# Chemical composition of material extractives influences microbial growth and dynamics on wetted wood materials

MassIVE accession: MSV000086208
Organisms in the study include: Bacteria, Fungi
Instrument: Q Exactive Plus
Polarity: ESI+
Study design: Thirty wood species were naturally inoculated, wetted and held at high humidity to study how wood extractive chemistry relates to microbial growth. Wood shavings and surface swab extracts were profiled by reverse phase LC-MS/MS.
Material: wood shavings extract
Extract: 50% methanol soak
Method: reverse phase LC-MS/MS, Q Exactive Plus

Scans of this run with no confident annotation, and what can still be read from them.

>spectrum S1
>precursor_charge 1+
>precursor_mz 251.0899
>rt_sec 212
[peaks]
120.057;1.00 <C8H8O+•>
149.023;0.74 <C8H5O3+>
163.075;0.20 <C10H11O2+ (loss of C3H4O3)>
162.100;0.20
161.096;0.18 <C11H13O+ (loss of C2H2O4)>
59.049;0.14 <C3H7O+>
105.033;0.08 <C7H5O+>
152.046;0.06
233.080;0.06 <C13H13O4+ (loss of H2O)>
177.055;0.05 <C10H9O3+ (loss of C3H6O2)>
121.065;0.05 <C8H9O+>
173.060;0.04
141.056;0.03
246.073;0.03
Assignment: Ion C13H15O5+, likely [M+H]+ of C13H14O5; structure open.

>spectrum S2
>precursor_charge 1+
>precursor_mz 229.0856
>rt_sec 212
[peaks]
167.070;1.00
151.039;0.51 <C8H7O3+ (loss of C6H6)>
165.055;0.40 <C9H9O3+ (loss of C5H4)>
157.065;0.38 <C11H9O+ (loss of C3H4O2)>
155.085;0.31 <C12H11+ (loss of C2H2O3)>
185.059;0.31 <C12H9O2+ (loss of C2H4O)>
159.080;0.28 <C11H11O+ (loss of C3H2O2)>
183.080;0.27 <C13H11O+ (loss of CH2O2)>
121.065;0.26 <C8H9O+>
123.044;0.26 <C7H7O2+>
211.060;0.25
193.049;0.24
137.060;0.23 <C8H9O2+ (loss of C6H4O)>
169.049;0.19
Assignment: Composition C14H13O3+; not identified further.

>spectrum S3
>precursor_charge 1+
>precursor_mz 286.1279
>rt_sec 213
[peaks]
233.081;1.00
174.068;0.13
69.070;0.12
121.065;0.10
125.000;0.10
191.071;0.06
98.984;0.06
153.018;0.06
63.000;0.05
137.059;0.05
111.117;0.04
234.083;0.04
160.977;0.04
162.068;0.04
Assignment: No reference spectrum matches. Tentative formulas, best first: C13H20NO6+, score 0.58. Assuming C13H20NO6+: assigned ions: 233.081 C13H13O4+, 191.071 C11H11O3+, 153.018 C7H5O4+, 137.059 C8H9O2+, 121.065 C8H9O+, 111.117 C8H15+, 69.070 C5H9+.

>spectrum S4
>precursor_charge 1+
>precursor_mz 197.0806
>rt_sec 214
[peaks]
137.060;1.00 <C8H9O2+ (loss of C2H4O2)>
147.044;0.52 <C9H7O2+ (loss of CH6O2)>
119.049;0.27 <C8H7O+ (loss of C2H6O3)>
180.065;0.24
152.070;0.09
151.039;0.08 <C8H7O3+ (loss of C2H6O)>
179.069;0.07 <C10H11O3+ (loss of H2O)>
112.039;0.07
87.044;0.06 <C4H7O2+>
81.070;0.05 <C6H9+>
178.049;0.05
91.054;0.05 <C7H7+>
109.065;0.05 <C7H9O+ (loss of C3H4O3)>
165.054;0.05 <C9H9O3+ (loss of CH4O)>
Assignment: [M+H]+ of C10H12O4; a weak lead is 4Hydroxy3MEthoxyPhenylPropionic acid, COc1cc(CCC(=O)O)ccc1O or something close to it.
Chance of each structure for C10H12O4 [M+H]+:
  4Hydroxy3MEthoxyPhenylPropionic acid, COc1cc(CCC(=O)O)ccc1O: 0.08
  COc1cc(CC(=O)CO)ccc1O: 0.08
  1-(4-hydroxy-3-methoxyphenyl)-2-methoxyethanone, COCC(=O)c1ccc(O)c(OC)c1: 0.08
  none of these: 0.76

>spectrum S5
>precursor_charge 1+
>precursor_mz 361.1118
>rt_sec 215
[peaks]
181.049;1.00 <C9H9O4+>
140.047;0.78 <C7H8O3+•>
155.070;0.52 <C8H11O3+>
163.076;0.35 <C10H11O2+>
61.040;0.33
123.044;0.16 <C7H7O2+>
137.060;0.16 <C8H9O2+>
199.060;0.14 <C9H11O5+>
121.065;0.14 <C8H9O+>
106.066;0.12
127.039;0.11 <C6H7O3+>
105.034;0.11 <C7H5O+>
85.028;0.09 <C4H5O2+>
179.071;0.09 <C10H11O3+>
Assignment: [M+H]+ of C15H20O10; a weak lead is Benzoic acid + 1O, 2MeO, O-Hex, COc1cc(C(=O)OC2OC(CO)C(O)C(O)C2O)cc(OC)c1O or something close to it.
Chance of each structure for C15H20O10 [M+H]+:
  COc1cc(C(=O)OCC2OC(O)C(O)C(O)C2O)cc(OC)c1O: 0.10
  Benzoic acid + 1O, 2MeO, O-Hex, COc1cc(C(=O)OC2OC(CO)C(O)C(O)C2O)cc(OC)c1O: 0.05
  none of these: 0.85

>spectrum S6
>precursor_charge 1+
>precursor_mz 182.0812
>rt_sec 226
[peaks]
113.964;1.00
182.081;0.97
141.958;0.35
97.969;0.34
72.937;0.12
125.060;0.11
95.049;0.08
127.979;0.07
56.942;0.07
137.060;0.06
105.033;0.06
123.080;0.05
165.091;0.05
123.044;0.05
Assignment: Ion formula probably C9H12NO3+. Much of the strong signal is not assigned to this ion.

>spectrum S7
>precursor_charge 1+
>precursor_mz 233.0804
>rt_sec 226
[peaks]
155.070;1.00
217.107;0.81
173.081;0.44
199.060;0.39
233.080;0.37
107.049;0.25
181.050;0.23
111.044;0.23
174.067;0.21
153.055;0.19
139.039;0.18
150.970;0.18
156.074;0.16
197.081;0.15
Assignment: Ion formula probably C13H13O4+. This ion alone may not settle the call.

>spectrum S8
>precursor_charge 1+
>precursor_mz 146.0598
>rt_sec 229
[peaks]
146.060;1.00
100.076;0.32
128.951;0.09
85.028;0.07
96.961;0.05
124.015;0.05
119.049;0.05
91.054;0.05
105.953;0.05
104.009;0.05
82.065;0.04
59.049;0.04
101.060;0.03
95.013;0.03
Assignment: Ion formula probably C9H8NO+.

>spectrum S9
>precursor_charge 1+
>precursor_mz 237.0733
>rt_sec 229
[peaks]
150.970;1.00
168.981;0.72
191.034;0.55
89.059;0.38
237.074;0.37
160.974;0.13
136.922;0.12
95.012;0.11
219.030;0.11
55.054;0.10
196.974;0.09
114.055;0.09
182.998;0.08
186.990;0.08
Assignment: Ion formula probably C10H14NaO5+. This ion alone may not settle the call. Much of the strong signal is not assigned to this ion.

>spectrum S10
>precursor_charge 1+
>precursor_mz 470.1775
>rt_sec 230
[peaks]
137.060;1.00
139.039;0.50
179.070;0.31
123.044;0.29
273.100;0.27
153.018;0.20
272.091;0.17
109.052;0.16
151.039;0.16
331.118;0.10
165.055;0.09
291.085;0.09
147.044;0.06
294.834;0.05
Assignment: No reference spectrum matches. Tentative formulas, best first: C23H29NNaO8+, score 0.41; C18H33NO11P+, score 0.21. By mass alone: 139.039 C7H7O3+, 123.044 C7H7O2+.

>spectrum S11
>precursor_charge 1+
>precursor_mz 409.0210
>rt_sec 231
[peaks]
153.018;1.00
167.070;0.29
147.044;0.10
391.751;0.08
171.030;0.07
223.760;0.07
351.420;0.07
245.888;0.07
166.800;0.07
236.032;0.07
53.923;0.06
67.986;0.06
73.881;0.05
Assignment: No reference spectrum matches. Tentative formulas, best first: C17H13O10S+, score 0.14. By mass alone: 167.070 C9H11O3+.

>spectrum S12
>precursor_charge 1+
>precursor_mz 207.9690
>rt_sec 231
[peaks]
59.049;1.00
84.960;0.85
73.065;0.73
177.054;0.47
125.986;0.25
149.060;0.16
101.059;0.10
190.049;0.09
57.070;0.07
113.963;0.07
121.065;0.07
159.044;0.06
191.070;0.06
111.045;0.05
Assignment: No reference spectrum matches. Formula: undetermined.

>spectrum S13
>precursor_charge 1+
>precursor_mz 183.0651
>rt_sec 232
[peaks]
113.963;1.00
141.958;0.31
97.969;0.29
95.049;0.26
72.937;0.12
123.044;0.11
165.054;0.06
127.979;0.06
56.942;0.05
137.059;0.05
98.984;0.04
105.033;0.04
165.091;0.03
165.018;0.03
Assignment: Ion C9H11O4+, likely [M+H]+ of C9H10O4; structure open. Much of the strong signal is not assigned to this ion.

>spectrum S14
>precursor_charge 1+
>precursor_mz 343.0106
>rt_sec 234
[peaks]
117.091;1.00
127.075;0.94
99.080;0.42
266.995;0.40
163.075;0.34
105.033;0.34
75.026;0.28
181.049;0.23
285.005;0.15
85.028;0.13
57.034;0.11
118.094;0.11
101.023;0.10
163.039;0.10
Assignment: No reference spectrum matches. Tentative formulas, best first: C11H14NaO7P2+, score 0.12. By mass alone: 127.075 C7H11O2+, 117.091 C6H13O2+, 101.023 C4H5O3+, 99.080 C6H11O+, 85.028 C4H5O2+, 57.034 C3H5O+.

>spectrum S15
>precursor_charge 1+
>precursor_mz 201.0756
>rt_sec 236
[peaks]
95.049;1.00 <C6H7O+>
165.054;0.57 <C9H9O3+ (loss of 2 H2O)>
123.044;0.33 <C7H7O2+ (loss of C2H6O3)>
137.964;0.32
137.059;0.29 <C8H9O2+ (loss of CH2O2 + H2O)>
113.963;0.19
159.946;0.15
96.961;0.15
128.951;0.15
81.070;0.12 <C6H9+>
79.054;0.12 <C6H7+>
141.958;0.10
67.054;0.10 <C5H7+>
109.064;0.09 <C7H9O+ (loss of C2H4O4)>
Assignment: Ion C9H13O5+, likely [M+H]+ of C9H12O5; structure open.

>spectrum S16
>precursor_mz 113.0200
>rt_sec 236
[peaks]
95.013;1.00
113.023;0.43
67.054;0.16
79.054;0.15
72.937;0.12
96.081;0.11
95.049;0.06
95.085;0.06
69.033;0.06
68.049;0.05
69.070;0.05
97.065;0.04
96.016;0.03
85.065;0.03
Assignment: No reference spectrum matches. Formula: undetermined.

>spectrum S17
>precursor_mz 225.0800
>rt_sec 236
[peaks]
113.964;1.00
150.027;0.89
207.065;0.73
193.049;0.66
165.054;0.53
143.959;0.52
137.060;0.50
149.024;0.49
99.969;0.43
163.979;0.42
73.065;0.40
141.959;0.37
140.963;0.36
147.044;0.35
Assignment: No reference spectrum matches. Formula: undetermined. By mass alone: 73.065 C4H9O+.

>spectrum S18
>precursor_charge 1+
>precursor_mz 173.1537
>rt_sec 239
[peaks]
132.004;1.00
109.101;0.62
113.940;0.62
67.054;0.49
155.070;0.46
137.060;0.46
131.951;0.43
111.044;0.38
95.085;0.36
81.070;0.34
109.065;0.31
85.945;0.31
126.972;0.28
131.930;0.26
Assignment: Ion C10H21O2+, likely [M+H]+ of C10H20O2; structure open. Much of the strong signal is not assigned to this ion.

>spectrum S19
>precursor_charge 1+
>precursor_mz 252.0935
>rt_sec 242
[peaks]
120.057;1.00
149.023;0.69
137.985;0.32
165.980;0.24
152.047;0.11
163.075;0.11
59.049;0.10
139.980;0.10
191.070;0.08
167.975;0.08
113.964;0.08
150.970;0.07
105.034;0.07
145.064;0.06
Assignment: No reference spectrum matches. Formula: undetermined.

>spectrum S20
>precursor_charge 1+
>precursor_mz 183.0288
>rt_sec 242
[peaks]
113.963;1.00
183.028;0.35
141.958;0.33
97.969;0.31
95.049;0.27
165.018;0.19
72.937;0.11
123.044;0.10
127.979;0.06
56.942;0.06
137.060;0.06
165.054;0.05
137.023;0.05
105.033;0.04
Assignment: Ion formula probably C8H7O5+. Much of the strong signal is not assigned to this ion.

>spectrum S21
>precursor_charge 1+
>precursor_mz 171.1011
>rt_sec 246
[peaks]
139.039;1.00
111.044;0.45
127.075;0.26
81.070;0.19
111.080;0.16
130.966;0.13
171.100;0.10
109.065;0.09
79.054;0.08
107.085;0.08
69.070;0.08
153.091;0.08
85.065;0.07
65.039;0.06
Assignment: Ion C9H15O3+, likely [M+H]+ of C9H14O3; structure open.

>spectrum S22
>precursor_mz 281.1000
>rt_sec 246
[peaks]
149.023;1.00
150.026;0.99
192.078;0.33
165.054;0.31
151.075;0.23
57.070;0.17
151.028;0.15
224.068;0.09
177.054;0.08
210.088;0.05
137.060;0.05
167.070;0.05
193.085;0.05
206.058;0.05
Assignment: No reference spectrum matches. Formula: undetermined. By mass alone: 167.070 C9H11O3+, 137.060 C8H9O2+, 57.070 C4H9+.

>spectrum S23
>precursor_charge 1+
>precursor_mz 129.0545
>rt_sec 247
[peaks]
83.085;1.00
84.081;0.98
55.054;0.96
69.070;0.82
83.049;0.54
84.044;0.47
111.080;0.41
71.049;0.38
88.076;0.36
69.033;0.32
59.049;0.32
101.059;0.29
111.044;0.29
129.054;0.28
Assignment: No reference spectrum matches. Formula: undetermined. Precursor loses CO to 101.059, CH2O2 to 83.049, C2H4O2 to 69.033, C2H2O3 to 55.054. By mass alone: 111.044 C6H7O2+, 101.059 C5H9O2+, 84.044 C4H6NO+, 83.049 C5H7O+, 71.049 C4H7O+, 69.070 C5H9+, 69.033 C4H5O+, 59.049 C3H7O+, 55.054 C4H7+.

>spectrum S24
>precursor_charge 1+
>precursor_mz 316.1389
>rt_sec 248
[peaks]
153.018;1.00 <C7H5O4+>
192.078;0.81 <C11H12O3+•>
224.068;0.51 <C11H12O5+•>
165.054;0.50 <C9H9O3+>
151.075;0.50 <C9H11O2+>
210.088;0.38 <C11H14O4+•>
149.060;0.30 <C9H9O2+>
193.086;0.28 <C11H13O3+>
209.081;0.26 <C11H13O4+>
221.080;0.25 <C12H13O4+ (loss of C2H9NO3)>
263.091;0.23 <C14H15O5+ (loss of 2 H2O + NH3)>
179.070;0.20 <C10H11O3+>
177.091;0.19 <C11H13O2+>
205.086;0.18 <C12H13O3+>
Assignment: Ion C14H22NO7+, likely [M+NH4]+ of C14H18O7; structure open.

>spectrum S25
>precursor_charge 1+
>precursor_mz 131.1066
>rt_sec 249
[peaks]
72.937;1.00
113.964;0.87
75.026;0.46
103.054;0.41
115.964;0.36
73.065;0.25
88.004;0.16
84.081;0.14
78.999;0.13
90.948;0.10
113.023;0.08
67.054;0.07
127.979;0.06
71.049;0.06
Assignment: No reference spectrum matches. Formula: undetermined. By mass alone: 84.081 C5H10N+, 73.065 C4H9O+, 71.049 C4H7O+.

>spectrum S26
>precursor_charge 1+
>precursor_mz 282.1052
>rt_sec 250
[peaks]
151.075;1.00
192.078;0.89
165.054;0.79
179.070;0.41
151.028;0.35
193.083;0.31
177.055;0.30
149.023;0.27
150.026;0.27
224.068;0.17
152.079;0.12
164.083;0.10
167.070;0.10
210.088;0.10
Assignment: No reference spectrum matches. Formula: undetermined.

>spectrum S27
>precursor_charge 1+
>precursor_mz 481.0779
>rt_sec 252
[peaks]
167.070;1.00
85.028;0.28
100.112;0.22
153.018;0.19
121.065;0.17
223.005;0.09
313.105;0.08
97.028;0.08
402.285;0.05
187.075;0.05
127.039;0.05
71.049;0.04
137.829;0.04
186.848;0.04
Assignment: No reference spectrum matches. Formula: undetermined. By mass alone: 121.065 C8H9O+, 100.112 C6H14N+, 97.028 C5H5O2+, 85.028 C4H5O2+.

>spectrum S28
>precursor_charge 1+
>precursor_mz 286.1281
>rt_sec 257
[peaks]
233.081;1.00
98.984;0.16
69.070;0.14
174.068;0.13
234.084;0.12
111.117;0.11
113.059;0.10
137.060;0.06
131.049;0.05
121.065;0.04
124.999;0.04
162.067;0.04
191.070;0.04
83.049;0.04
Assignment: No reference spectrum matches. Tentative formulas, best first: C13H20NO6+, score 0.70. Assuming C13H20NO6+: main product ions: 233.081 C13H13O4+, 137.060 C8H9O2+, 131.049 C9H7O+, 121.065 C8H9O+, 113.059 C6H9O2+, 111.117 C8H15+, 69.070 C5H9+.

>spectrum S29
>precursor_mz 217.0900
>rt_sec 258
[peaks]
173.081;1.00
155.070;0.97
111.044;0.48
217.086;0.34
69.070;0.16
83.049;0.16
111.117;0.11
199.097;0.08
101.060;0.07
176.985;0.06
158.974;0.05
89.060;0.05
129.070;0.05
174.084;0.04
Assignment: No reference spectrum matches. Formula: undetermined. By mass alone: 155.070 C8H11O3+, 111.117 C8H15+, 111.044 C6H7O2+, 101.060 C5H9O2+, 83.049 C5H7O+, 69.070 C5H9+.
